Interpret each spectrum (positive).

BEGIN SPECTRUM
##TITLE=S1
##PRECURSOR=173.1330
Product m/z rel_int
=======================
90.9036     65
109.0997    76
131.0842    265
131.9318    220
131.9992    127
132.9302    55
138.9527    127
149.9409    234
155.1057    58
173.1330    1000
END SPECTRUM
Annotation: Tentative composition C13H17+. This scan alone may not settle the call. tR 378 s.

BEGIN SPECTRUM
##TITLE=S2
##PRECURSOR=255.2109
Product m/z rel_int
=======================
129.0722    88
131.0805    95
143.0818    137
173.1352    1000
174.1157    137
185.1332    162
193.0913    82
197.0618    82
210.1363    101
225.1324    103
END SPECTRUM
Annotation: The ion is C19H27+. This scan alone may not settle the call. Some main peaks are unassigned, so the spectrum may be mixed. tR 379 s.

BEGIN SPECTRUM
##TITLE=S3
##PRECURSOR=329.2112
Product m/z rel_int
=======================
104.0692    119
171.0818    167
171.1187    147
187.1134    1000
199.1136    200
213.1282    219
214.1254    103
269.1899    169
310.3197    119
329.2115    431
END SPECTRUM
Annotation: Ion C21H29O3+, likely [M+H]+ of C21H28O3; structure open. tR 380 s.

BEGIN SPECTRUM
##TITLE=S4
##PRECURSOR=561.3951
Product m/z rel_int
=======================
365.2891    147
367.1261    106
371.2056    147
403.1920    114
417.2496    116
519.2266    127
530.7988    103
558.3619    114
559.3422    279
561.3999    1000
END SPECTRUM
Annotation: Unassigned. tR 380 s.

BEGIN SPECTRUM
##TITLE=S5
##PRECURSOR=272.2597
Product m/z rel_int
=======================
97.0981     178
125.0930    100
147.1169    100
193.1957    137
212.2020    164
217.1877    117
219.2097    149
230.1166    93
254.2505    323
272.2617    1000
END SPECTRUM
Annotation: No confident match or formula. tR 382 s.

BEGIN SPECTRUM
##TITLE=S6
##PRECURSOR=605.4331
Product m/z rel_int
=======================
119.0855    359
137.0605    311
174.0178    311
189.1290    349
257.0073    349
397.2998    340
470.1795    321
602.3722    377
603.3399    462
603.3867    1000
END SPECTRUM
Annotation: Small ions: 119.0855 C9H11+. tR 385 s.

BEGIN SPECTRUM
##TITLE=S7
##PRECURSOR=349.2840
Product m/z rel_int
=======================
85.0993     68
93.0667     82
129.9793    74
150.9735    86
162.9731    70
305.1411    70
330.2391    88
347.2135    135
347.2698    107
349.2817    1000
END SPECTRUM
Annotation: Tentative composition C19H38N2NaO2+. Another ion of the same compound would help confirm this. tR 387 s.

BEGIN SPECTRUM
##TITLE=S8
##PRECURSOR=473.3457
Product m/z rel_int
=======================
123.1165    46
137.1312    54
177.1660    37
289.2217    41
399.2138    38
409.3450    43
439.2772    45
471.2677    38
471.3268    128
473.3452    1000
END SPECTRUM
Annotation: Tentative composition C24H50NaO7+. This scan alone may not settle the call. tR 387 s.

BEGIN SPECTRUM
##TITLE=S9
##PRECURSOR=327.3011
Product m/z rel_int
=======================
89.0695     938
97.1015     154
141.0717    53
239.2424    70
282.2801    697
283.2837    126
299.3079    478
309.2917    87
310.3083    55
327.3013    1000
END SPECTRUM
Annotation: Tentative composition C19H39N2O2+. tR 387 s.

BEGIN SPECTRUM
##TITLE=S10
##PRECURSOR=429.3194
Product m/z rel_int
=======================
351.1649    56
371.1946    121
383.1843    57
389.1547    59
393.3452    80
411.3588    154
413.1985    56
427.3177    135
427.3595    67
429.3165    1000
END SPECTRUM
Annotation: Tentative composition C22H46NaO6+. This scan alone may not settle the call. tR 389 s.

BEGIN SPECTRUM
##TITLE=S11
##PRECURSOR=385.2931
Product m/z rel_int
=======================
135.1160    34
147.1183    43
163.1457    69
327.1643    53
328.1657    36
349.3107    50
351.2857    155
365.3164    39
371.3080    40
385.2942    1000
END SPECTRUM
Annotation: Small ions: 135.1160 C10H15+. tR 389 s.

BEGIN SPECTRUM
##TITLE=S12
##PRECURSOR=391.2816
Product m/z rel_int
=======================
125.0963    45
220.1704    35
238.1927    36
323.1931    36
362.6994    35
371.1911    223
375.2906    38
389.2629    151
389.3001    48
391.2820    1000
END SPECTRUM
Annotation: Small ions: 125.0963 C8H13O+. tR 390 s.

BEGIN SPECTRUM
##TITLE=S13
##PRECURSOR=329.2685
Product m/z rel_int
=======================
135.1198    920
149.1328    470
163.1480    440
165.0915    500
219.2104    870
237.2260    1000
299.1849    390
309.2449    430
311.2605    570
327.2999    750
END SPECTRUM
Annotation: Tentative composition C19H37O4+. tR 390 s.

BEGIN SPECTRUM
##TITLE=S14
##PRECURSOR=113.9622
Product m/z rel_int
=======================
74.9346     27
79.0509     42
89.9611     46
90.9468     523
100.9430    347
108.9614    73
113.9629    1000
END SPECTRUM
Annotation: Likely inorganic or metal-containing ion. tR 391 s.

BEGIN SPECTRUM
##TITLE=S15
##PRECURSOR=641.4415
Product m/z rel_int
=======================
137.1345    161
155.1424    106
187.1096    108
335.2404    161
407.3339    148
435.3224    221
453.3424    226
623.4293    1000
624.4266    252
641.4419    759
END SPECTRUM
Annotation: Tentative composition C39H61O7+. This scan alone may not settle the call. tR 393 s.

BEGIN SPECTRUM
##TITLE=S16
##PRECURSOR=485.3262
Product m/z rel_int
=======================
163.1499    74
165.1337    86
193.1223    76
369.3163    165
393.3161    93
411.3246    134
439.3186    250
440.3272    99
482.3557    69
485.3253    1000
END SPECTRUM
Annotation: The ion is C30H45O5+. tR 394 s.

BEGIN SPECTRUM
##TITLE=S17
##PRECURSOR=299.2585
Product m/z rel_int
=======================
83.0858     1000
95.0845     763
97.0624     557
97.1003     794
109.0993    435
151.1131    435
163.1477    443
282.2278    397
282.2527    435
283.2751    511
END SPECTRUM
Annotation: The ion is C18H35O3+. Some main peaks are unassigned, so the spectrum may be mixed. tR 395 s.

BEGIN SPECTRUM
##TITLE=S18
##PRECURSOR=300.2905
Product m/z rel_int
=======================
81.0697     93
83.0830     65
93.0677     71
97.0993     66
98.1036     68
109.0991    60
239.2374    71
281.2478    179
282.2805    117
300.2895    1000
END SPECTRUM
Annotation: Tentative composition C18H38NO2+. tR 396 s.

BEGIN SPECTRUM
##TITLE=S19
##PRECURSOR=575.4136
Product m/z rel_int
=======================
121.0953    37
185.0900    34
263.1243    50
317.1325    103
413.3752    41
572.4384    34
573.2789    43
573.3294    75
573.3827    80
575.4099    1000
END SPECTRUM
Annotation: Tentative composition C29H60NaO9+. This scan alone may not settle the call. tR 400 s.

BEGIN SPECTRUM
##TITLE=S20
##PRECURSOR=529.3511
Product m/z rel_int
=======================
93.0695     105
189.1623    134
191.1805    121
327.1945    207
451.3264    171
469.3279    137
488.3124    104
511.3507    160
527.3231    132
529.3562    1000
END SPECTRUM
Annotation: Precursor loses C2H4O2 to 469.3279. Small ions: 93.0695 C7H9+. tR 401 s.

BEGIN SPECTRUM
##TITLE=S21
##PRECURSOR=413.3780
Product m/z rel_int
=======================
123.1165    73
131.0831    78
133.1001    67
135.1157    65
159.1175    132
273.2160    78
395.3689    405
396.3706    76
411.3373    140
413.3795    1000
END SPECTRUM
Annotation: The ion is C29H49O+. tR 401 s.

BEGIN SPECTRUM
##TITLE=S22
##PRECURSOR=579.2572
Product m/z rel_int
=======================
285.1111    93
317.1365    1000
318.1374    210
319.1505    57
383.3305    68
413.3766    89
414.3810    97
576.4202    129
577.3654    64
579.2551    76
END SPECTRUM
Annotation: Tentative composition C31H40NaO9+. Class: Depsides and depsidones. tR 401 s.
Chance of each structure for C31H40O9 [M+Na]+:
  Gustastatin, CCCCCC(=O)Cc1cc(OC)cc(O)c1C(=O)Oc1cc(CC(=O)CCCCC)c(C(=O)OC)c(OC)c1 38%
  CCCCCC(=O)Cc1cc(OC)cc(O)c1C(=O)Oc1ccc(CC(=O)CCCCC)c(C(=O)OC)c1OC 8%
  other 54%
Peak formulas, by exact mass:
  579.2551 C31H40NaO9+ (precursor)
  319.1505 C16H24NaO5+
  285.1111 C17H17O4+

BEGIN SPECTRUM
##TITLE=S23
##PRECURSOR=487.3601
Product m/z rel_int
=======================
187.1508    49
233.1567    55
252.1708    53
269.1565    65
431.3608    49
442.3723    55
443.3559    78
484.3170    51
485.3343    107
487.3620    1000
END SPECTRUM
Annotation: Tentative composition C25H52NaO7+. This scan alone may not settle the call. tR 402 s.

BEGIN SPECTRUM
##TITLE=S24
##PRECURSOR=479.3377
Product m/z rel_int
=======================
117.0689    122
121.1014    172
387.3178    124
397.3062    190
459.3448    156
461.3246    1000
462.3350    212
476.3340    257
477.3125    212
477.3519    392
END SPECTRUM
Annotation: Tentative composition C28H47O6+. tR 402 s.

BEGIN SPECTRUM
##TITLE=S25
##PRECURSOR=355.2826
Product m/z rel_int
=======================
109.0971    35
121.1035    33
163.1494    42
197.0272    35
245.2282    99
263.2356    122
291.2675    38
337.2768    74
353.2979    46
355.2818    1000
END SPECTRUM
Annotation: Tentative composition C21H39O4+. This scan alone may not settle the call. tR 404 s.

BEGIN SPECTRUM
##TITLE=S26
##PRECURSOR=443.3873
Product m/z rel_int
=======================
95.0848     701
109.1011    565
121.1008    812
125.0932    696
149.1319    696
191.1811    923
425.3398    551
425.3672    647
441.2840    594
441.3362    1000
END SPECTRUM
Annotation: The ion is C30H51O2+. tR 405 s.

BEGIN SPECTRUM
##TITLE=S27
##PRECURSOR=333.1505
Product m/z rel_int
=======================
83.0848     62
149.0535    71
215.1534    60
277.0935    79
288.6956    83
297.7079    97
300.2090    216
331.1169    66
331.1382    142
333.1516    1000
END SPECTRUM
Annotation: Small ions: 83.0848 C6H11+. tR 406 s.

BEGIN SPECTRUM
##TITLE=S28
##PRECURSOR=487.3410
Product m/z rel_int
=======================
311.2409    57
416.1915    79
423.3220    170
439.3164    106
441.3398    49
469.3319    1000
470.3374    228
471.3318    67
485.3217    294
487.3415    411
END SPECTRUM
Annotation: Ion C30H47O5+, likely [M+H]+ of C30H46O5; structure open. This scan alone may not settle the call. tR 407 s.
Chance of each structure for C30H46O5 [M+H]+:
  Quillaic acid, CC1(C)CCC2(C(=O)O)C(O)CC3(C)C(=CCC4C5(C)CCC(O)C(C)(C=O)C5CCC43C)C2C1 9%
  actinidic acid, C=C1CCC2(C(=O)O)CCC3(C)C(=CCC4C5(C)CC(O)C(O)C(C)(CO)C5CCC43C)C2C1C 7%
  2-Oxopomolic acid, CC1CCC2(C(=O)O)CCC3(C)C(=CCC4C5(C)CC(=O)C(O)C(C)(C)C5CCC43C)C2C1(C)O 5%
  other 79%
Peak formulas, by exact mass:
  487.3415 C30H47O5+ (precursor)
  469.3319 C30H45O4+ (H2O lost)

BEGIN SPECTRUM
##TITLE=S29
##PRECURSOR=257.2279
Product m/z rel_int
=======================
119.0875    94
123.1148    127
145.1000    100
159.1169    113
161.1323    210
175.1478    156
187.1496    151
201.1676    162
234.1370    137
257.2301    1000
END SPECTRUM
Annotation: Small ions: 161.1323 C12H17+, 159.1169 C12H15+. tR 407 s.

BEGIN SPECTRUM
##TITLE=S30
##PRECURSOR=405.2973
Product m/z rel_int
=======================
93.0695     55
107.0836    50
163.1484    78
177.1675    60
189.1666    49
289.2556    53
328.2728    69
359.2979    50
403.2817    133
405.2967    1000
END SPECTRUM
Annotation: Small ions: 163.1484 C12H19+, 93.0695 C7H9+. tR 407 s.

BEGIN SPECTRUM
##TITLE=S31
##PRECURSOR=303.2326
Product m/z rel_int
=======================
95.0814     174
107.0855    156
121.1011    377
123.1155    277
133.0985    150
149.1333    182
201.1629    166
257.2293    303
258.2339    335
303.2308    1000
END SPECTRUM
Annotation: The ion is C20H31O2+. tR 407 s.

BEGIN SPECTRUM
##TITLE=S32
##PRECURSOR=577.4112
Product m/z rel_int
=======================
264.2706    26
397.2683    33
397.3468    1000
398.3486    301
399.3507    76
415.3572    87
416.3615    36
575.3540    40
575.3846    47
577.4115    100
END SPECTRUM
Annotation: Tentative composition C34H57O7+. This scan alone may not settle the call. tR 408 s.
Chance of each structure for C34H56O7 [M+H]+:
  CC1CCC2(CC3CC4C5CCC6CC(OC7OC(CO)C(O)C(O)C7O)CCC6(C)C5CCC4(C)C3C2C)OC1 10%
  CC(C)C(C)CCC(C)C1CCC2C3CC=C4CC(OC5OC(CO)C(O)C(O)C5O)CCC4(C)C3C(=O)CC12C 9%
  other 81%
Peak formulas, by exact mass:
  577.4115 C34H57O7+ (precursor)
  415.3572 C28H47O2+
  397.3468 C28H45O+

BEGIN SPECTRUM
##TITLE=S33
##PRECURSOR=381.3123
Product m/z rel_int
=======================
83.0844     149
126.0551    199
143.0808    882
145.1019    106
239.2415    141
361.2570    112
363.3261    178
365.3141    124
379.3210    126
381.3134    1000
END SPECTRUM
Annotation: Small ions: 143.0808 C6H11N2O2+, 126.0551 C6H8NO2+. Formula candidates: C22H41N2O3+, score 0.10. tR 409 s.

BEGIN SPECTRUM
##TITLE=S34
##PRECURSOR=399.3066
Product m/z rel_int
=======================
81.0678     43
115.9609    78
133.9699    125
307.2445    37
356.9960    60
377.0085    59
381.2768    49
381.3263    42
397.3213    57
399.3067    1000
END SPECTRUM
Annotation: Tentative composition C21H44NaO5+. Another ion of the same compound would help confirm this. tR 409 s.
